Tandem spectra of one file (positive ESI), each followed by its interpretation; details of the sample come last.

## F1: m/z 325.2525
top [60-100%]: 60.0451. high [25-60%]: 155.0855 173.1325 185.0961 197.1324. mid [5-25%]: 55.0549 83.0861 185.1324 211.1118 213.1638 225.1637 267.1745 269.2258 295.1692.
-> Ion formula probably C23H33O+. A better scan would help confirm this. RT = 574 s.
Annotated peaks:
- 55.0549 C4H7+
- 83.0861 C6H11+
- 155.0855 C12H11+
- 185.0961 C13H13O+
- 185.1324 C14H17+
- 197.1324 C15H17+
- 211.1118 C15H15O+
- 213.1638 C16H21+
- 225.1637 C17H21+
- 267.1745 C19H23O+

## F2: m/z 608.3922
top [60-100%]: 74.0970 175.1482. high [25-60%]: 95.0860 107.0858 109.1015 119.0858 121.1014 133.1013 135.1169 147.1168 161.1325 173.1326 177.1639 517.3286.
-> Ion formula probably C35H55NNaO6+. This ion alone may not settle the call. RT = 571 s.
Annotated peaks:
- 74.0970 C4H12N+
- 95.0860 C7H11+
- 107.0858 C8H11+
- 109.1015 C8H13+
- 119.0858 C9H11+
- 161.1325 C12H17+
- 175.1482 C13H19+
- 177.1639 C13H21+
- 517.3286 C32H46NaO4+

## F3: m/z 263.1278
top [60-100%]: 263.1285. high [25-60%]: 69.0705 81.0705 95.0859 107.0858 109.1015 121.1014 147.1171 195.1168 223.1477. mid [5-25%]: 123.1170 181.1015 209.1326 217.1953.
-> Ion formula C15H19O4+; adduct and structure open. RT = 573 s.
Annotated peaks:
- 69.0705 C5H9+
- 81.0705 C6H9+
- 95.0859 C7H11+
- 107.0858 C8H11+
- 109.1015 C8H13+
- 181.1015 C14H13+
- 263.1285 C15H19O4+ (precursor)

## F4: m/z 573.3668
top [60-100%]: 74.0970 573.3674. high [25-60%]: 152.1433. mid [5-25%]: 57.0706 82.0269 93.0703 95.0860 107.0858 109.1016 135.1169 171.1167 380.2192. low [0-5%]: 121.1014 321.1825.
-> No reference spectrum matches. No confident formula. By mass alone: 171.1167 C13H15+, 152.1433 C10H18N+, 109.1016 C8H13+, 107.0858 C8H11+, 95.0860 C7H11+, 93.0703 C7H9+, 74.0970 C4H12N+. RT = 576 s

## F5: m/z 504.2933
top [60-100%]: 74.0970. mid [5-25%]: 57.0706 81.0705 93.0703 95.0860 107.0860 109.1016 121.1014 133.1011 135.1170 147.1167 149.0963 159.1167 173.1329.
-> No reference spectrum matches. No confident formula. By mass alone: 149.0963 C10H13O+, 109.1016 C8H13+, 107.0860 C8H11+, 95.0860 C7H11+, 93.0703 C7H9+. RT = 567 s

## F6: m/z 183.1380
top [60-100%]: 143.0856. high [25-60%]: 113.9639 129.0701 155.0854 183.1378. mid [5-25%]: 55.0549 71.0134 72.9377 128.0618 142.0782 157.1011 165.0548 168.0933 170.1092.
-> C11H19O2+; most likely C11H18O2 as [M+H]+. No structure assigned. Much of the strong signal is not assigned to this ion. RT = 575 s

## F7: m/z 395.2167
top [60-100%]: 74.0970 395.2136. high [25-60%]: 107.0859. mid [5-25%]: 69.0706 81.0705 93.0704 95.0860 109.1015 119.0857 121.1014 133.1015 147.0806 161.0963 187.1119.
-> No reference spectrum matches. No confident formula. By mass alone: 119.0857 C9H11+, 109.1015 C8H13+, 107.0859 C8H11+, 95.0860 C7H11+, 93.0704 C7H9+. RT = 568 s

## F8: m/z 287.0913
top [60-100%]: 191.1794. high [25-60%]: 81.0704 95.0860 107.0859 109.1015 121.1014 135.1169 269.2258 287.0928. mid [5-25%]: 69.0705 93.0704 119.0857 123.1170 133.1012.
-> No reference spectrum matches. No confident formula. By mass alone: 119.0857 C9H11+, 107.0859 C8H11+, 95.0860 C7H11+, 93.0704 C7H9+, 81.0704 C6H9+. RT = 573 s

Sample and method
Source given for the study: environmental samples
Acquired on: Q Exactive HF
Preparation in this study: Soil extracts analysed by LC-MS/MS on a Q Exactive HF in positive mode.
This injection: material: forest soil; setting: forest; method: positive mode LC-MS/MS, Q Exactive HF
Project: Tuebingen Forest Soil Meta-Metabolome
